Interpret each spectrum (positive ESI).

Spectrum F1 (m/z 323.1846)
59.0496 89 C3H7O+
95.0492 51 C6H7O+
95.0855 43 C7H11+
97.0648 45 C6H9O+
99.0441 100 C5H7O2+
105.0336 63 C7H5O+
107.0855 40 C8H11+
109.0649 51 C7H9O+
111.0804 39 C7H11O+
123.0803 55
125.0597 40 C7H9O2+ (C11H18O3 lost)
125.0961 44
230.0698 54
307.1895 42
-> Ion formula probably C18H27O5+. (p = 0.60). It comes off at 2.4 min.

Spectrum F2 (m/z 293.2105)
81.0700 40 C6H9+
93.0699 42 C7H9+
95.0855 33 C7H11+ (C11H18O3 lost)
99.0440 64 C5H7O2+ (C13H22O lost)
107.0855 40 C8H11+ (C10H18O3 lost)
119.0855 34 C9H11+ (C9H18O3 lost)
121.1012 49
123.0804 40
127.1117 36 C8H15O+ (C10H14O2 lost)
139.1117 60 C9H15O+ (C9H14O2 lost)
153.0910 34 C9H13O2+ (C9H16O lost)
203.1275 70
241.1433 100
259.1537 95
-> The ion is C18H29O3+. (p = 1.00). It comes off at 2.4 min.

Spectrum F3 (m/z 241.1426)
81.0700 15 C6H9+ (C7H12O4 lost)
93.0699 14 C7H9+ (C6H12O4 lost)
95.0855 22 C7H11+ (C6H10O4 lost)
99.0441 18 C5H7O2+ (C8H14O2 lost)
105.0335 25 C7H5O+ (C6H16O3 lost)
121.1012 30
123.1168 13 C9H15+ (C4H6O4 lost)
125.0961 18
139.1118 25 C9H15O+ (C4H6O3 lost)
168.1383 22
181.1222 13 C11H17O2+ (C2H4O2 lost)
196.1331 100
203.1277 12 C10H19O4+ (C3H2 lost)
241.1433 45 C13H21O4+ precursor
-> Ion formula probably C13H21O4+. (p = 0.87). It comes off at 2.4 min.
Ranked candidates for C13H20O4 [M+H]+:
- bis(prop-2-enyl) heptanedioate, C=CCOC(=O)CCCCCC(=O)OCC=C, p=0.04
- C#CCOC(=O)CCCCCCCCC(=O)O (in silico), p=0.03
- 9-acetyloxynona-2,7-dienyl acetate, CC(=O)OCC=CCCCC=CCOC(C)=O, p=0.03
- none of these, p=0.90

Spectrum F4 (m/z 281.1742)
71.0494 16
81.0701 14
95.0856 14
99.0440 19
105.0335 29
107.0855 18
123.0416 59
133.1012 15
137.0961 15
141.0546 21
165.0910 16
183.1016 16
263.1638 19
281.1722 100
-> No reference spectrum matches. No formula scored well. Losses from the precursor: H2O to 263.1638. Low-mass fragments fit 133.1012 C10H13+, 107.0855 C8H11+, 95.0856 C7H11+, 81.0701 C6H9+, 71.0494 C4H7O+. It comes off at 2.5 min.

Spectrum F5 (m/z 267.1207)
99.0441 16 C5H7O2+ (C7H13NaO3 lost)
105.0336 12 C7H5O+ (C5H15NaO4 lost)
107.0855 9 C8H11+ (C4H9NaO5 lost)
109.0649 10 C7H9O+ (C5H11NaO4 lost)
121.1012 13
123.0805 10
145.1012 9 C11H13+ (CH7NaO5 lost)
171.1170 12
189.1275 12
191.1066 15 C12H15O2+ (H5NaO3 lost)
209.1172 20 C12H17O3+ (H3NaO2 lost)
231.1380 18
249.1485 20
267.1202 100 C12H20NaO5+ precursor
-> C12H20NaO5+; most likely C12H20O5 as [M+Na]+. No structure assigned. (p = 0.86). It comes off at 2.5 min.

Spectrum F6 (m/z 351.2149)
99.0440 2 C5H7O2+
107.0856 1 C8H11+
109.0649 4 C7H9O+
123.0804 1
125.0962 2
167.0685 1 C7H12NaO3+ (C11H20O2 lost)
235.0942 16 C11H16NaO4+ (C7H16O lost)
236.0975 2
251.1252 4 C12H20NaO4+ (C6H12O lost)
277.1042 1
293.1353 4 C14H22NaO5+ (C4H10 lost)
333.2038 5 C18H30NaO4+ (H2O lost)
334.2073 1
351.2146 100 C18H32NaO5+ precursor
-> Ion formula probably C18H32NaO5+. (p = 0.61). It comes off at 2.5 min.

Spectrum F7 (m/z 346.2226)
59.0496 100 C3H7O+
71.0494 31 C4H7O+
81.0700 22 C6H9+
95.0855 24 C7H11+
97.1012 28 C7H13+
99.0441 33 C5H7O2+
107.0855 75 C8H11+
123.0805 21
125.0597 20 C7H9O2+
125.0961 92
127.0753 29 C7H11O2+
143.1067 69 C8H15O2+
153.0911 22 C9H13O2+ (C8H19NO4 lost)
293.1745 21 C17H25O4+ (2 H2O + NH3 lost)
-> C17H32NO6+; most likely C17H28O6 as [M+NH4]+. No structure assigned. (p = 0.84). It comes off at 2.5 min.

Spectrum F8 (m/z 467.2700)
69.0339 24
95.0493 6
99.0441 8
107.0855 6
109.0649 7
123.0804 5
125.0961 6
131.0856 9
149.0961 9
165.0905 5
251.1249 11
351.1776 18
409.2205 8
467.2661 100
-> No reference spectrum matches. No formula scored well. Low-mass fragments fit 131.0856 C10H11+, 107.0855 C8H11+, 69.0339 C4H5O+. It comes off at 2.5 min.

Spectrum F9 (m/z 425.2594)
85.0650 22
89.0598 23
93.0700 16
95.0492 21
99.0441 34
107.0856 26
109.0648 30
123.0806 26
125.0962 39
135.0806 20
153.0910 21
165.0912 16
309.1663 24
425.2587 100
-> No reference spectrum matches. No formula scored well. Low-mass fragments fit 107.0856 C8H11+, 93.0700 C7H9+, 89.0598 C4H9O2+, 85.0650 C5H9O+. It comes off at 2.5 min.

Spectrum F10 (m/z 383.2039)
95.0492 23 C6H7O+
95.0856 16 C7H11+
99.0441 55 C5H7O2+
107.0856 18 C8H11+
109.0649 22 C7H9O+
123.0417 22 C5H8NaO2+
123.0805 19
125.0961 18
135.0805 20 C9H11O+
149.0598 20 C9H9O2+
165.0913 21 C10H13O2+
183.1018 23 C10H15O3+
267.1200 37 C12H20NaO5+ (C6H12O2 lost)
383.2050 100 C18H32NaO7+ precursor
-> [M+Na]+ of C18H32O7; best candidate, uncertain: Tributyl citrate, CCCCOC(=O)CC(O)(CC(=O)OCCCC)C(=O)OCCCC. The call may need more than this one scan. (p = 0.54). It comes off at 2.6 min.
Ranked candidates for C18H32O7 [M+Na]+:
- Tributyl citrate, CCCCOC(=O)CC(O)(CC(=O)OCCCC)C(=O)OCCCC, p=0.54
- none of these, p=0.46

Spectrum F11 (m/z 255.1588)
59.0496 8 C3H7O+ (C11H16O3 lost)
95.0855 8 C7H11+ (C7H12O4 lost)
105.0335 18 C7H5O+ (C7H18O3 lost)
121.0284 9 C7H5O2+ (C7H18O2 lost)
123.0805 12
141.0910 26 C8H13O2+ (C6H10O2 lost)
149.0598 100
150.0632 11
151.0755 11 C9H11O2+ (C5H12O2 lost)
169.0860 99 C9H13O3+ (C5H10O lost)
170.0894 10
179.0703 8
209.1536 15 C13H21O2+ (CH2O2 lost)
255.1585 10 C14H23O4+ precursor
-> C14H23O4+; most likely C14H22O4 as [M+H]+. No structure assigned. (p = 0.97). It comes off at 2.6 min.

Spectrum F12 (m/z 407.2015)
59.0496 8 C3H7O+
97.0648 6 C6H9O+
99.0441 8 C5H7O2+
105.0699 11 C8H9+
107.0856 6 C8H11+
109.0649 8 C7H9O+
123.0804 7
125.0962 8
149.0963 6 C10H13O+
151.0755 7 C9H11O2+
213.1120 7 C11H17O4+ (C9H15NaO3 lost)
251.1253 8 C12H20NaO4+ (C8H12O3 lost)
389.1938 8 C20H30NaO6+ (H2O lost)
407.2023 100 C20H32NaO7+ precursor
-> C20H32NaO7+; most likely C20H32O7 as [M+Na]+. No structure assigned. This scan alone may not settle the call. (p = 0.76). It comes off at 2.6 min.

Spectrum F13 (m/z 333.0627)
99.0441 16 C5H7O2+
107.0855 14 C8H11+
109.0649 23 C7H9O+
111.0441 12 C6H7O2+
123.0804 13
125.0961 27
149.0598 57 C9H9O2+ (C3H5N4NaO2S lost)
183.1018 15 C11H14NNa+•
189.1121 14
269.1743 13
279.1952 20
297.2055 13
299.1483 18
333.0627 100 C12H14N4NaO4S+ precursor
-> Likely Sulfadimethoxine, COc1cc(NS(=O)(=O)c2ccc(N)cc2)nc(OC)n1 or a close isomer (C12H14N4O4S, [M+Na]+). Another ion of the same compound would help confirm this. (p = 0.75). It comes off at 2.6 min.

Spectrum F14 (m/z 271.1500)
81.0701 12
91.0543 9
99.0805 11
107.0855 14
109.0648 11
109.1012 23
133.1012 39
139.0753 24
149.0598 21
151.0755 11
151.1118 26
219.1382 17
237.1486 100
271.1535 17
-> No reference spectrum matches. No formula scored well. Low-mass fragments fit 133.1012 C10H13+, 109.1012 C8H13+, 107.0855 C8H11+, 91.0543 C7H7+, 81.0701 C6H9+. It comes off at 2.6 min.

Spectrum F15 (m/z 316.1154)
71.0494 4 C4H7O+
99.0442 9 C5H7O2+
105.0336 9 C7H5O+
107.0492 9 C7H7O+
111.0804 4 C7H11O+
125.0961 5
141.0909 4 C8H13O2+ (C7H6NNaO3 lost)
149.0598 100 C9H9O2+ (C6H10NNaO3 lost)
150.0632 11
233.0785 42 C11H14NaO4+ (C4H5NO lost)
234.0820 6
263.1639 4
281.1742 9
316.1154 95 C15H19NNaO5+ precursor
-> Ion formula probably C15H19NNaO5+. (p = 0.51). It comes off at 2.6 min.

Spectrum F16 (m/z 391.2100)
59.0496 17 C3H7O+
95.0491 7 C6H7O+
95.0856 7 C7H11+
99.0441 12 C5H7O2+
107.0855 7 C8H11+
109.0648 9 C7H9O+
123.0805 8
125.0961 10
137.0598 9 C8H9O2+
149.0234 33 C8H5O3+
183.1018 8 C10H15O3+
213.1119 9 C11H17O4+ (C11H14O2 lost)
373.1977 11
391.2110 100 C22H31O6+ precursor
-> C22H31O6+; most likely C22H30O6 as [M+H]+. No structure assigned. This scan alone may not settle the call. (p = 0.71). It comes off at 2.6 min.

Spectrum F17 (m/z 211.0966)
71.0494 2
95.0491 3
95.0855 3
99.0441 5 C5H7O2+ (C6H8O2 lost)
105.0335 56 C7H5O+ (C4H10O3 lost)
105.0698 2
106.0368 5
107.0855 4 C8H11+ (C3H4O4 lost)
133.1011 2
147.1168 3
149.0598 100 C9H9O2+ (C2H6O2 lost)
150.0631 11
153.0910 3
193.1222 3
-> [M+H]+ of C11H14O4; a weak lead is 2-(2-Hydroxyethoxy)ethyl benzoate, O=C(OCCOCCO)c1ccccc1 or something close to it. Likely class: Benzene and substituted derivatives. (p = 0.52). It comes off at 2.6 min.
Ranked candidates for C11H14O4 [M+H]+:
- 2-(2-Hydroxyethoxy)ethyl benzoate, O=C(OCCOCCO)c1ccccc1, p=0.43
- none of these, p=0.57

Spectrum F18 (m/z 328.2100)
59.0496 97 C3H7O+
81.0701 67 C6H9+
83.0493 65 C5H7O+
93.0700 67 C7H9+
95.0855 86 C7H11+
97.0649 60 C6H9O+
99.0441 100 C5H7O2+
107.0855 80 C8H11+
109.0649 74 C7H9O+
123.0804 94
125.0961 92
127.0754 80 C7H11O2+
221.1173 61
265.1434 76 C15H21O4+ (C2H9NO lost)
-> Ion formula probably C17H30NO5+. This scan alone may not settle the call. (p = 0.77). It comes off at 2.6 min.

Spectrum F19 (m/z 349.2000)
81.0700 8 C6H9+
97.0648 14 C6H9O+
97.1012 19 C7H13+
99.0441 18 C5H7O2+
107.0855 9 C8H11+
125.0597 25 C7H9O2+
125.0961 33
143.0703 8 C7H11O3+
171.1019 11 C9H15O3+ (C11H14O2 lost)
189.1121 40 C9H17O4+ (C11H12O lost)
295.1533 26 C16H23O5+ (C4H6 lost)
313.1638 49
314.1674 13
349.1990 100 C20H29O5+ precursor
-> Ion formula probably C20H29O5+. This scan alone may not settle the call. (p = 0.87). It comes off at 2.6 min.

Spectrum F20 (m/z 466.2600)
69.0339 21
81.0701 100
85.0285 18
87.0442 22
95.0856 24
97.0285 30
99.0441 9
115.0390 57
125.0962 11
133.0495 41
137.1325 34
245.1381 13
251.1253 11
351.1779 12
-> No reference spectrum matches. No formula scored well. Low-mass fragments fit 137.1325 C10H17+, 115.0390 C5H7O3+, 95.0856 C7H11+, 87.0442 C4H7O2+, 85.0285 C4H5O2+, 81.0701 C6H9+, 69.0339 C4H5O+. It comes off at 2.6 min.

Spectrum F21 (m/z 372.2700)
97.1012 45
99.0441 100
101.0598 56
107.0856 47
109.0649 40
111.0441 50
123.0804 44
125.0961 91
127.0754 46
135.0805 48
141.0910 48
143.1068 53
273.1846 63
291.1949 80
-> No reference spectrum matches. No formula scored well. Low-mass fragments fit 107.0856 C8H11+, 97.1012 C7H13+. It comes off at 2.6 min.

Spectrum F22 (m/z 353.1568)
93.0700 16 C7H9+
95.0856 16 C7H11+
99.0441 37 C5H7O2+
107.0856 14 C8H11+
109.0649 21 C7H9O+
111.0805 11 C7H11O+
123.0805 20
125.0962 17
133.1013 13 C10H13+
135.0804 12 C9H11O+
153.0911 28 C9H13O2+
165.0912 12 C10H13O2+ (C6H13NaO5 lost)
183.1017 15 C10H15O3+ (C6H11NaO4 lost)
353.1570 100 C16H26NaO7+ precursor
-> Ion formula probably C16H26NaO7+. It comes off at 2.7 min.

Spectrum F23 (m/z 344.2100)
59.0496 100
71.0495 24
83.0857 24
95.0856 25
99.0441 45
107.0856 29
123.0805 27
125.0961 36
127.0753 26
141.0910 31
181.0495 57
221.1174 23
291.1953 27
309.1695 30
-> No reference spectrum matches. No formula scored well. Low-mass fragments fit 107.0856 C8H11+, 95.0856 C7H11+, 83.0857 C6H11+, 71.0495 C4H7O+, 59.0496 C3H7O+. It comes off at 2.7 min.

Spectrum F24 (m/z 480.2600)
69.0338 8 C4H5O+
85.0286 12 C4H5O2+
97.0285 11 C5H5O2+
107.0492 100 C7H7O+
115.0391 15 C5H7O3+
123.1169 9 C9H15+
125.0962 14
133.0496 10 C5H9O4+
147.0804 9 C10H11O+
151.1119 8 C10H15O+
189.1273 26 C13H17O+
227.1276 10 C12H19O4+
283.1691 43 C19H23O2+ (C6H15NO6 lost)
284.1726 10
-> Likely OCC1OC(OC(CCCCc2ccc(O)cc2)CCc2ccc(O)cc2)C(O)C(O)C1O or a close isomer (C25H34O8, [M+NH4]+). Likely class: Diarylheptanoids. (p = 0.75). It comes off at 2.7 min.
Ranked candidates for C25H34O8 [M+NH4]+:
- OCC1OC(OC(CCCCc2ccc(O)cc2)CCc2ccc(O)cc2)C(O)C(O)C1O, p=0.75
- OCC1OC(Oc2ccc(CCCCC(O)CCc3ccc(O)cc3)cc2)C(O)C(O)C1O, p=0.07
- none of these, p=0.18

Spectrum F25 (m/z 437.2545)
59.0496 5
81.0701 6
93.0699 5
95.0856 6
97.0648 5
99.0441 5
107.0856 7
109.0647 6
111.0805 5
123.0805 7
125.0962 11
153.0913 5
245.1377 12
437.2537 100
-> Ion formula probably C24H38NO4S+. What was isolated is the M+1 isotope of that ion. (p = 0.81). It comes off at 2.7 min.

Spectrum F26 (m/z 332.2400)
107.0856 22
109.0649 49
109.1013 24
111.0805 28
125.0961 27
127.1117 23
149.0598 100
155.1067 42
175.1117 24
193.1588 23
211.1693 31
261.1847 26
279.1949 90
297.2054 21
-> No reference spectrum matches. No formula scored well. Low-mass fragments fit 109.1013 C8H13+, 107.0856 C8H11+. It comes off at 2.7 min.

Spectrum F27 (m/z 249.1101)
81.0701 2 C6H9+ (C6H9NaO4 lost)
87.0442 4 C4H7O2+ (C8H11NaO2 lost)
93.0700 2 C7H9+ (C5H9NaO4 lost)
95.0857 2 C7H11+ (C5H7NaO4 lost)
107.0854 2 C8H11+ (C4H7NaO4 lost)
109.0648 3 C7H9O+ (C5H9NaO3 lost)
119.0856 2 C9H11+ (C3H7NaO4 lost)
121.1012 3
145.1012 2 C11H13+ (CH5NaO4 lost)
161.0954 2 C11H13O+ (CH5NaO3 lost)
189.1272 2
231.1017 3
231.1382 3
249.1099 100 C12H18NaO4+ precursor
-> C12H18NaO4+; most likely C12H18O4 as [M+Na]+. No structure assigned. (p = 0.85). It comes off at 2.7 min.

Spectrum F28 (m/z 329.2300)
95.0855 51 C7H11+
99.0440 55 C5H7O2+
107.0855 51 C8H11+
123.0804 79
125.0961 58
127.0754 48 C7H11O2+
127.1117 79 C8H15O+
141.0910 57 C8H13O2+ (C10H20O3 lost)
155.1066 76 C9H15O2+ (C9H18O3 lost)
169.0860 63 C9H13O3+ (C9H20O2 lost)
189.1273 52
209.1172 85
275.2003 50 C18H27O2+ (3 H2O lost)
295.1891 100 C17H27O4+ (CH6O lost)
-> C18H33O5+; most likely C18H32O5 as [M+H]+. No structure assigned. (p = 0.82). It comes off at 2.7 min.

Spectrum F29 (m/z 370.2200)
93.0699 21 C7H9+
95.0855 29 C7H11+
99.0441 41 C5H7O2+
107.0856 27 C8H11+
123.0804 31
125.0597 31 C7H9O2+
125.0961 22
141.0910 27 C8H13O2+
153.0910 76 C9H13O2+
167.1068 24 C10H15O2+
195.1016 52 C11H15O3+ (C8H17NO3 lost)
213.1121 100 C11H17O4+ (C8H15NO2 lost)
317.1749 21 C19H25O4+ (2 H2O + NH3 lost)
335.1851 33 C19H27O5+ (H2O + NH3 lost)
-> Ion formula probably C19H32NO6+. This scan alone may not settle the call. (p = 0.79). It comes off at 2.7 min.

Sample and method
Organism: Homo sapiens
Instrument: Q Exactive
This injection: method: C18 reverse phase, positive ESI, Q Exactive; material: oral cavity swab; time: day 7; extract: ethanol-water (9:1)
